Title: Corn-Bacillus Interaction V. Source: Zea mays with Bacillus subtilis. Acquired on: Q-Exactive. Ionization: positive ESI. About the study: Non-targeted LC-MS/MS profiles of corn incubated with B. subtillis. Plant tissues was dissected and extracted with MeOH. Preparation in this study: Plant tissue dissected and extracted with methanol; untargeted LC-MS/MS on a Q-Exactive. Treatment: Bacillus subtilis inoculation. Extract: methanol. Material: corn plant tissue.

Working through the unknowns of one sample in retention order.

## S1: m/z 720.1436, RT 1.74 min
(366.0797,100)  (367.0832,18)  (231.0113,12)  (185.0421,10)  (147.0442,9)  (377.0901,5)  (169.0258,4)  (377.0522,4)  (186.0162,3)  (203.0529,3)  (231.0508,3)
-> Formula candidates: C22H35NNaO24+, score 0.20.

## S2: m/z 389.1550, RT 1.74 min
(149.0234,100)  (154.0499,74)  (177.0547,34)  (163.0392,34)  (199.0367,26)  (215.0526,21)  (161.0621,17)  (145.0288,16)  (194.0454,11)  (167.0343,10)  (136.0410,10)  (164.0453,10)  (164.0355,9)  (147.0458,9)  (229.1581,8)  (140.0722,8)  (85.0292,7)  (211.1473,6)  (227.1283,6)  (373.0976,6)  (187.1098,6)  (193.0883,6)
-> Low-mass fragments fit 154.0499 C7H8NO3+, 85.0292 C4H5O2+.

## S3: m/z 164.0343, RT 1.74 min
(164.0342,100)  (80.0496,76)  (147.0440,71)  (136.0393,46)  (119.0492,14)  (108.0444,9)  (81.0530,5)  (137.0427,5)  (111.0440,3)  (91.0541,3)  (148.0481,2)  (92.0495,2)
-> Best ion formula, uncertain: C8H6NO3+.
Annotated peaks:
- 164.0342 C8H6NO3+ (precursor)
- 136.0393 C7H6NO2+ loss of CO
- 108.0444 C6H6NO+ loss of C2O2
- 80.0496 C5H6N+ loss of C3O3

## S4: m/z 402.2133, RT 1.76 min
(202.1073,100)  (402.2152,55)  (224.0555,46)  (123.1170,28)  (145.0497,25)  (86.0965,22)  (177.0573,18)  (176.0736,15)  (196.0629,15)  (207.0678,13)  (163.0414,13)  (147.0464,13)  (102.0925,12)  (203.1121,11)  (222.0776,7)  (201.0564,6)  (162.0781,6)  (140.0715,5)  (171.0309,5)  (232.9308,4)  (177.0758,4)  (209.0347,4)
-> Low-mass fragments fit 145.0497 C6H9O4+, 123.1170 C9H15+, 86.0965 C5H12N+.

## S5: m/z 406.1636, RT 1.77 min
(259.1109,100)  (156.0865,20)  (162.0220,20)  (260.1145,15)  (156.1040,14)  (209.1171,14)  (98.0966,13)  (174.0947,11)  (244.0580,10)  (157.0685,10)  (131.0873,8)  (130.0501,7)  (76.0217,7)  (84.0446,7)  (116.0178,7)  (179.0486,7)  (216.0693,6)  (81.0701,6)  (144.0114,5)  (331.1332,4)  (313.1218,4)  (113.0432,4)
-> Ion C16H28N3O7S+, likely [M+H]+ of C16H27N3O7S; structure open. Class: Carboxylic acids and derivatives. This scan alone may not settle the call.
Annotated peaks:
- 331.1332 C14H23N2O5S+ loss of C2H5NO2
- 259.1109 C11H19N2O3S+
- 216.0693 C9H14NO3S+
- 209.1171 C12H17O3+
- 174.0947 C8H16NOS+
- 162.0220 C5H8NO3S+
- 157.0685 C8H13OS+
- 144.0114 C5H6NO2S+
- 130.0501 C5H8NO3+
- 98.0966 C6H12N+
- 84.0446 C4H6NO+
- 81.0701 C6H9+
- 76.0217 C2H6NS+
Structure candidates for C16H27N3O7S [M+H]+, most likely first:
- CCCC(CC=O)SCC(NC(=O)CCC(N)C(=O)O)C(=O)NCC(=O)O 30%
- other 70%

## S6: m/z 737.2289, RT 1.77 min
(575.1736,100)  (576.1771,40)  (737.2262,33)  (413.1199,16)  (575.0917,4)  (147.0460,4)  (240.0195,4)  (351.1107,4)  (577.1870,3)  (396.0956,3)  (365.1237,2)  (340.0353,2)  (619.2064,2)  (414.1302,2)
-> Ion C32H42NaO18+, likely [M+Na]+ of C32H42O18; structure open.
Annotated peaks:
- 737.2262 C32H42NaO18+ (precursor)
- 575.1736 C26H32NaO13+
- 413.1199 C20H22NaO8+

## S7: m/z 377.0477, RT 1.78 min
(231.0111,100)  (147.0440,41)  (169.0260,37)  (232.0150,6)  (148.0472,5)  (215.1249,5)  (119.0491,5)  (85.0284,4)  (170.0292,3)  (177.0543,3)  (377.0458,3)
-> Tentatively O=C(O)CC(O)(C(=O)O)C(OC(=O)C=Cc1ccc(O)cc1)C(=O)O (C15H14O10, [M+Na]+).
Annotated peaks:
- 377.0458 C15H14NaO10+ (precursor)
- 231.0111 C6H8NaO8+
- 169.0260 C9H6NaO2+
- 147.0440 C9H7O2+
- 119.0491 C8H7O+
Structure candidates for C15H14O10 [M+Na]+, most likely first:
- O=C(O)CC(O)(C(=O)O)C(OC(=O)C=Cc1ccc(O)cc1)C(=O)O 61%
- other 39%

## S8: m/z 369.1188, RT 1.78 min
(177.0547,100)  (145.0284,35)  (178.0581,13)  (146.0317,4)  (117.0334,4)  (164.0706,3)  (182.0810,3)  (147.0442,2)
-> Formula candidates: C18H17N4O5+, score 0.11. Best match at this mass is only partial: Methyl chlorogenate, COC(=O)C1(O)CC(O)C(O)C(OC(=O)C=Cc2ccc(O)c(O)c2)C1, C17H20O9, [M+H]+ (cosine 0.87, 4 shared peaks).
